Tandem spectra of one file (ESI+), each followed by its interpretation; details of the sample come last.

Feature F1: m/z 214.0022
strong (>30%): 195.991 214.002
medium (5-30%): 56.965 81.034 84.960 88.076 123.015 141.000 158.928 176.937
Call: Precursor loses H2O to 195.991, C5H7NO3 to 84.960. Low-mass fragments fit 81.034 C5H5O+. tR 1.1 min.

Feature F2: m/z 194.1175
strong (>30%): 135.044 [C8H7O2+ (C3H9N lost)] 194.117 [precursor]
medium (5-30%): 58.066 [C3H8N+ (C8H8O2 lost)] 188.924
weak (<5%): 107.049 [C7H7O+ (C4H9NO lost)]
Call: Tentatively (4-carboxyphenyl)methyl-trimethylazanium, C[N+](C)(C)Cc1ccc(C(=O)O)cc1 or a related isomer (C11H16NO2, [M]+). tR 1.1 min.
Ranked candidates for C11H16NO2 [M]+: (4-carboxyphenyl)methyl-trimethylazanium, C[N+](C)(C)Cc1ccc(C(=O)O)cc1: 0.49 | (3-carboxyphenyl)methyl-trimethylazanium, C[N+](C)(C)Cc1cccc(C(=O)O)c1: 0.06 | other: 0.45

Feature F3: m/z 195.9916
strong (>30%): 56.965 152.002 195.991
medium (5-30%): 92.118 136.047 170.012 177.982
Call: Probably not a sample metabolite as such: calcium adduct ion, CaC3H9N2O3Cl+. tR 1.1 min.

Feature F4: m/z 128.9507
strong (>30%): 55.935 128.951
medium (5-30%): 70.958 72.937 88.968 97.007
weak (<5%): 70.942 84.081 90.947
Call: Reads as inorganic or metal-containing ion. tR 1.1 min.

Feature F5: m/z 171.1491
strong (>30%): 72.045 [C3H6NO+ (C6H13N lost)] 89.071 [C3H9N2O+ (C6H10 lost)] 148.977 171.149 [precursor]
medium (5-30%): 83.086 [C6H11+ (C3H8N2O lost)] 125.961 130.966
weak (<5%): 89.940 159.103
Call: Tentatively 3-Cyclohexyl-1,1-dimethylurea, CN(C)C(=O)NC1CCCCC1 (C9H18N2O, [M+H]+). tR 1.1 min.
Ranked candidates for C9H18N2O [M+H]+: 3-Cyclohexyl-1,1-dimethylurea, CN(C)C(=O)NC1CCCCC1: 0.58 | other: 0.42

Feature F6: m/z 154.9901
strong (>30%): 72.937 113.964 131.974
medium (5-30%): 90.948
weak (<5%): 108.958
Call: Reads as inorganic or metal-containing ion. tR 1.1 min.

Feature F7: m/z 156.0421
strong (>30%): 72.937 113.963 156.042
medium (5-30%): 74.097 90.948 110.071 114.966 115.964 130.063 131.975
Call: No annotation. tR 1.1 min.

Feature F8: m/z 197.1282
strong (>30%): 84.081 [C5H10N+ (C5H7NO2 lost)] 134.096 [C9H12N+ (CH5NO2 lost)]
medium (5-30%): 130.086 [C6H12NO2+ from *CCCCC(N)C(=O)O] 174.985 197.128 [precursor]
Call: Likely alpha-Amino-1H-pyrrole-1-hexanoic acid, NC(CCCCn1cccc1)C(=O)O (C10H16N2O2, [M+H]+). tR 1.4 min.
Ranked candidates for C10H16N2O2 [M+H]+: alpha-Amino-1H-pyrrole-1-hexanoic acid, NC(CCCCn1cccc1)C(=O)O: 0.72 | other: 0.28

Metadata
Sample origin: Mus musculus
Mass spectrometer: Q Exactive
Study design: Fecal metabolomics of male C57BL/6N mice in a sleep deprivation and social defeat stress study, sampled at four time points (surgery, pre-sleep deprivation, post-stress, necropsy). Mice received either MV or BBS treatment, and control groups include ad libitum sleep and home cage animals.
Sample metadata: material: stool; sleep: ad libitum; treatment: MV; time: post stress; latitude and longitude as deposited: 42.06 N, 87.67 W; strain: C57BL/6N; extract: methanol-water (1:1); method: C18 reverse phase, positive mode, Q Exactive
Project: ONR Primary - Stool
Repository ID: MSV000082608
